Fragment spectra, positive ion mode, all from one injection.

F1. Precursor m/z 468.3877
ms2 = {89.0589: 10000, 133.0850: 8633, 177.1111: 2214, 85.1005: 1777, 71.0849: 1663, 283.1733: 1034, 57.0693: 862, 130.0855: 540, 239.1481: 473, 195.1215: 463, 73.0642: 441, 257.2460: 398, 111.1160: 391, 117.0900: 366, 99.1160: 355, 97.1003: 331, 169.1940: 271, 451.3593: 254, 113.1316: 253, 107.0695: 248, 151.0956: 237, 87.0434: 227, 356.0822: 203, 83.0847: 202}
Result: Tentatively Hexaethylene glycol monododecyl ether, CCCCCCCCCCCCOCCOCCOCCOCCOCCOCCO or a related isomer (C24H50O7, [M+NH4]+). Estimated probability 0.57. RT 671 s.
Ranked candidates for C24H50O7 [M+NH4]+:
- Hexaethylene glycol monododecyl ether, CCCCCCCCCCCCOCCOCCOCCOCCOCCOCCO, p=57%
- none of these, p=43%
Fragment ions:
- 57.0693 C4H9+
- 71.0849 C5H11+
- 73.0642 C4H9O+
- 85.1005 C6H13+
- 195.1215 C8H19O5+
- 239.1481 C10H23O6+
- 283.1733 C12H27O7+

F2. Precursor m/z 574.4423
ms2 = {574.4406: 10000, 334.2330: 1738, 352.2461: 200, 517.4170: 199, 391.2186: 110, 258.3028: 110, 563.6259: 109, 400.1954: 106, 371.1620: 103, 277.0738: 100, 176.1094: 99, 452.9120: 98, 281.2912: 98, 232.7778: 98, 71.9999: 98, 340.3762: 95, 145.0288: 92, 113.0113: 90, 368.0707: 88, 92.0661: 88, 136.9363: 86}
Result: Tentative composition C33H61NNaO5+. A better scan would help confirm this. Estimated probability 0.79. RT 750 s.
Fragment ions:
- 334.2330 C18H33NNaO3+
- 352.2461 C20H34NO4+
- 574.4406 C33H61NNaO5+ (precursor)

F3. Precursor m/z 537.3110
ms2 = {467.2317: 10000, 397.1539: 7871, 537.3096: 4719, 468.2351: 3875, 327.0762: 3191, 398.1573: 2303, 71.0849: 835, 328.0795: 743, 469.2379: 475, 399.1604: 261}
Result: Tentatively tris[4-(2-methylbutan-2-yl)phenyl] phosphate, CCC(C)(C)c1ccc(OP(=O)(Oc2ccc(C(C)(C)CC)cc2)Oc2ccc(C(C)(C)CC)cc2)cc1 or a related isomer (C33H45O4P, [M+H]+). Estimated probability 0.50. RT 700 s.
Ranked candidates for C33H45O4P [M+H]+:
- tris[4-(2-methylbutan-2-yl)phenyl] phosphate, CCC(C)(C)c1ccc(OP(=O)(Oc2ccc(C(C)(C)CC)cc2)Oc2ccc(C(C)(C)CC)cc2)cc1, p=42%
- tris[2-(2-methylbutan-2-yl)phenyl] phosphate, CCC(C)(C)c1ccccc1OP(=O)(Oc1ccccc1C(C)(C)CC)Oc1ccccc1C(C)(C)CC, p=10%
- none of these, p=48%
Fragment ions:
- 71.0849 C5H11+
- 327.0762 C18H16O4P+
- 397.1539 C23H26O4P+
- 467.2317 C28H36O4P+ (loss of C5H10)
- 537.3096 C33H46O4P+ (precursor)

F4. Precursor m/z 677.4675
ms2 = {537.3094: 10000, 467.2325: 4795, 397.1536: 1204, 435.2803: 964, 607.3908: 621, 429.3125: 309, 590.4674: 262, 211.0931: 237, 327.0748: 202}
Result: Tentative composition C43H66O4P+. Estimated probability 0.67. RT 774 s.
Ranked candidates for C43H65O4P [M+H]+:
- CCC(C)(C)c1ccc(OP(=O)(Oc2ccc(C(C)(C)CC)cc2C(C)(C)CC)Oc2ccc(C(C)(C)CC)cc2C(C)(C)CC)cc1 (in silico), p=17%
- none of these, p=83%
Fragment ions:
- 397.1536 C23H26O4P+
- 467.2325 C28H36O4P+
- 537.3094 C33H46O4P+

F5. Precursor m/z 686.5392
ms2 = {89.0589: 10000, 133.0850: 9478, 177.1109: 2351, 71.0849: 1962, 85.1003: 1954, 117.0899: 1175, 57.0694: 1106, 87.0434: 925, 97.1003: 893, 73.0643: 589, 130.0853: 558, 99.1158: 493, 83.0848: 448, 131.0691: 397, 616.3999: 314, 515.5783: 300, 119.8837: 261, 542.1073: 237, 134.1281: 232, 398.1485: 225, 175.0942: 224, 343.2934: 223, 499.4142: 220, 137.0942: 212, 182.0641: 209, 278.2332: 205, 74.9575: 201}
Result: Tentatively CCCCCCCCCCCCCCCOCCOCCOCCOCCOCCOCCOCCOCCOCCOCCO or a related isomer (C35H72O11, [M+NH4]+). Estimated probability 0.52. RT 652 s.
Ranked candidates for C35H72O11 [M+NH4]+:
- CCCCCCCCCCCCCCCOCCOCCOCCOCCOCCOCCOCCOCCOCCOCCO, p=40%
- none of these, p=60%
Fragment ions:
- 57.0694 C4H9+
- 71.0849 C5H11+
- 73.0643 C4H9O+
- 83.0848 C6H11+
- 85.1003 C6H13+
- 87.0434 C4H7O2+
- 89.0589 C4H9O2+
- 97.1003 C7H13+
- 99.1158 C7H15+
- 117.0899 C6H13O2+
- 133.0850 C6H13O3+
- 177.1109 C8H17O4+

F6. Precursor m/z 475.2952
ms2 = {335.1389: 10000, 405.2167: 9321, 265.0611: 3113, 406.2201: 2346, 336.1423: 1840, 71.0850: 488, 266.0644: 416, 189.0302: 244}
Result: Tentative composition C28H44O4P+. Estimated probability 0.85. RT 674 s.
Fragment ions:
- 71.0850 C5H11+
- 265.0611 C13H14O4P+
- 335.1389 C18H24O4P+
- 405.2167 C23H34O4P+ (loss of C5H10)

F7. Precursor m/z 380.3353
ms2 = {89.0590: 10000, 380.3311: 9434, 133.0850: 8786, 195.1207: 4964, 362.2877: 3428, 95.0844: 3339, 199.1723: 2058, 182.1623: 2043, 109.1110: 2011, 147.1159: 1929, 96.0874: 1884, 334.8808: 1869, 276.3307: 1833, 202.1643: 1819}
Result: Likely 3,6,9,12-Tetraoxatetracosan-1-ol, CCCCCCCCCCCCOCCOCCOCCOCCO or a close isomer (C20H42O5, [M+NH4]+). A better scan would help confirm this. Estimated probability 0.76. RT 663 s.
Ranked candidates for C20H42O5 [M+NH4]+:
- 3,6,9,12-Tetraoxatetracosan-1-ol, CCCCCCCCCCCCOCCOCCOCCOCCO, p=76%
- none of these, p=24%
Fragment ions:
- 95.0844 C7H11+
- 147.1159 C11H15+
- 195.1207 C8H19O5+
- 380.3311 C20H46NO5+ (precursor)

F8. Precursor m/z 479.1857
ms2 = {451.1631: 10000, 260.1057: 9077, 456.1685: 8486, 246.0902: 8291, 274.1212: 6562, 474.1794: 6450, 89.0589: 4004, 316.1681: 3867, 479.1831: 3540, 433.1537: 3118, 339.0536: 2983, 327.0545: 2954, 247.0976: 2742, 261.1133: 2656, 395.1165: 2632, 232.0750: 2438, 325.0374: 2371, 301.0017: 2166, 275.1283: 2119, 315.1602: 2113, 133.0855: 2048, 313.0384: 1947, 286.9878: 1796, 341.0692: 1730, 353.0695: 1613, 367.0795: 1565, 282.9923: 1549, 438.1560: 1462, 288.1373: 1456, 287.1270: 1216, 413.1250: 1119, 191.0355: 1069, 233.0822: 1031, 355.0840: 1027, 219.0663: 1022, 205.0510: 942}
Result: By mass alone: 133.0855 C6H13O3+, 89.0589 C4H9O2+. Commonly read as 133.0855 (polyethylene glycol unit), 89.0589 (polyethylene glycol unit), though other structures fit. RT 715 s.

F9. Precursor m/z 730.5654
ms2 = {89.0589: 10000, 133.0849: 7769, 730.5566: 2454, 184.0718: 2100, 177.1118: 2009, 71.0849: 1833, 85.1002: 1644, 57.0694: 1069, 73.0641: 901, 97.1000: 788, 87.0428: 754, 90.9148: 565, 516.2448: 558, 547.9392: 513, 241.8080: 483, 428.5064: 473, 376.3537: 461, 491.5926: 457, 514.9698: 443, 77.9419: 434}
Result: Tentatively CCCCCCCCCCCCCCCOCCOCCOCCOCCOCCOCCOCCOCCOCCOCCOCCO or a related isomer (C37H76O12, [M+NH4]+). Estimated probability 0.52. RT 652 s.
Ranked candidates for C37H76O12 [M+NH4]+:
- CCCCCCCCCCCCCCCOCCOCCOCCOCCOCCOCCOCCOCCOCCOCCOCCO, p=52%
- none of these, p=48%
Fragment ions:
- 57.0694 C4H9+
- 71.0849 C5H11+
- 73.0641 C4H9O+
- 85.1002 C6H13+
- 87.0428 C4H7O2+
- 89.0589 C4H9O2+
- 97.1000 C7H13+
- 133.0849 C6H13O3+
- 177.1118 C8H17O4+
- 184.0718 C9H12O4+•
- 730.5566 C37H80NO12+ (precursor)

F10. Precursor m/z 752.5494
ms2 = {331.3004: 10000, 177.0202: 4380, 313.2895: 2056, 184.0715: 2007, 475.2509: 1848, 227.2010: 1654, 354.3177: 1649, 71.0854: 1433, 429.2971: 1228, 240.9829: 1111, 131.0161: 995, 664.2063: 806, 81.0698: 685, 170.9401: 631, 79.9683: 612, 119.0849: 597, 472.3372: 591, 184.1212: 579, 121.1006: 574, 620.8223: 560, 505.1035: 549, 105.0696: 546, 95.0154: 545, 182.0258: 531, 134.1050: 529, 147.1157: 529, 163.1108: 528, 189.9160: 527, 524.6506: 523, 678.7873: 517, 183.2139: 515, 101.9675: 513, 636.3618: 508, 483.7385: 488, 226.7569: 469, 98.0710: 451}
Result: By mass alone: 163.1108 C11H15O+, 147.1157 C11H15+, 121.1006 C9H13+, 119.0849 C9H11+, 105.0696 C8H9+, 81.0698 C6H9+, 71.0854 C5H11+. RT 657 s.

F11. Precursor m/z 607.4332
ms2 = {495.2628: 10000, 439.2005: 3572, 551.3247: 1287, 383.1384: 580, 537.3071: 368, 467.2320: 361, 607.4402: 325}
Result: Tentative composition C39H59O5+. A better scan would help confirm this. Much of the strong signal is not assigned to this ion. RT 661 s.

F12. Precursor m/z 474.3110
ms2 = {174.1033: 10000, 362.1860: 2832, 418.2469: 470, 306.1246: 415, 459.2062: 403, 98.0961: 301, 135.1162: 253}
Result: Tentative composition C28H45NO3P+. A better scan would help confirm this. Estimated probability 0.71. RT 647 s.
Ranked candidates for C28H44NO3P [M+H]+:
- CC(C)(C)c1ccc(OP(N)(=O)Oc2ccc(C(C)(C)C)cc2C(C)(C)C)c(C(C)(C)C)c1 (in silico), p=11%
- none of these, p=89%
Fragment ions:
- 362.1860 C20H29NO3P+
- 418.2469 C24H37NO3P+ (loss of C4H8)

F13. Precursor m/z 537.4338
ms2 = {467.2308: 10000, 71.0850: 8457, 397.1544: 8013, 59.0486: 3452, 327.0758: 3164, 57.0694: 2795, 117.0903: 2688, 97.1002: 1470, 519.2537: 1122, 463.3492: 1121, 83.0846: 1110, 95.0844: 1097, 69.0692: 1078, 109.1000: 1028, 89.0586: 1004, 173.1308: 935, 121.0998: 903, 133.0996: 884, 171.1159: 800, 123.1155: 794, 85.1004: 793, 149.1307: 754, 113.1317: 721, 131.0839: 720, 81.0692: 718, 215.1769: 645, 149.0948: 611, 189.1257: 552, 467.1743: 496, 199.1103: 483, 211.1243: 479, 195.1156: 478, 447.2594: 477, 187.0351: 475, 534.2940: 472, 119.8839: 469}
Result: Ion C29H61O8+, likely [M+H]+ of C29H60O8; structure open. A better scan would help confirm this. Estimated probability 0.78. RT 647 s.
Ranked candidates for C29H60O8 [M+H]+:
- CCCCCCCCOCC(C)OCC(C)OCC(C)OCC(C)OCC(C)OCC(C)OCC(C)O (in silico), p=10%
- none of these, p=90%
Fragment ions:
- 57.0694 C4H9+
- 59.0486 C3H7O+
- 69.0692 C5H9+
- 71.0850 C5H11+
- 81.0692 C6H9+
- 83.0846 C6H11+
- 85.1004 C6H13+
- 95.0844 C7H11+
- 97.1002 C7H13+
- 109.1000 C8H13+
- 113.1317 C8H17+
- 117.0903 C6H13O2+
- 121.0998 C9H13+
- 123.1155 C9H15+
- 131.0839 C10H11+
- 133.0996 C10H13+
- 149.0948 C10H13O+
- 149.1307 C11H17+
- 171.1159 C13H15+
- 173.1308 C13H17+
- 189.1257 C13H17O+
- 195.1156 C15H15+
- 199.1103 C14H15O+

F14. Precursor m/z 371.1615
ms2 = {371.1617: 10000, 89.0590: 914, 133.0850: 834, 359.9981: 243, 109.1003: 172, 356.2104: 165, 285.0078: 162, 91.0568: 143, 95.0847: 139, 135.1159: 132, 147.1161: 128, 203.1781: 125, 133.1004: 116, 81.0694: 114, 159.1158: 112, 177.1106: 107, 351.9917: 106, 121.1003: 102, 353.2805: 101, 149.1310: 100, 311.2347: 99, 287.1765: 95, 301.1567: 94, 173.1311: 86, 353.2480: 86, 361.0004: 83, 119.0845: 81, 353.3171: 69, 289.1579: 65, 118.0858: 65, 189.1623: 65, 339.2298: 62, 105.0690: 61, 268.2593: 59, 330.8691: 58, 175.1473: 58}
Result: Reads as siloxane background ion. A better scan would help confirm this. Estimated probability 0.93. RT 645 s.

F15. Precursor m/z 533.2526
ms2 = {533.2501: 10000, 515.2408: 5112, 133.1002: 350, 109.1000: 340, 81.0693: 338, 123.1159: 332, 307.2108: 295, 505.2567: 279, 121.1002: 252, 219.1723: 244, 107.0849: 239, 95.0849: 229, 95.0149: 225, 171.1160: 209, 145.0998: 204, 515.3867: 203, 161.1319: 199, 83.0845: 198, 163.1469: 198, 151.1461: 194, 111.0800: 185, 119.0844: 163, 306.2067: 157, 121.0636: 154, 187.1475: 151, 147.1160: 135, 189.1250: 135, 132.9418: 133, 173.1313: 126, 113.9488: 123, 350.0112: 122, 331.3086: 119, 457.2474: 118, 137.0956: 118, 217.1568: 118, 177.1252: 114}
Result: Ion C33H33N4O3+, likely [M+H]+ of C33H32N4O3; structure open. A better scan would help confirm this. Estimated probability 0.74. RT 651 s.
Fragment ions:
- 81.0693 C6H9+
- 95.0849 C7H11+
- 107.0849 C8H11+
- 109.1000 C8H13+
- 121.1002 C9H13+
- 123.1159 C9H15+
- 133.1002 C10H13+
- 171.1160 C13H15+
- 219.1723 C15H23O+
- 505.2567 C32H33N4O2+ (loss of CO)
- 515.2408 C33H31N4O2+ (loss of H2O)
- 533.2501 C33H33N4O3+ (precursor)

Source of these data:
Source given for the study: environmental samples
Mass spectrometer: LTQ Orbitrap Elite
Material: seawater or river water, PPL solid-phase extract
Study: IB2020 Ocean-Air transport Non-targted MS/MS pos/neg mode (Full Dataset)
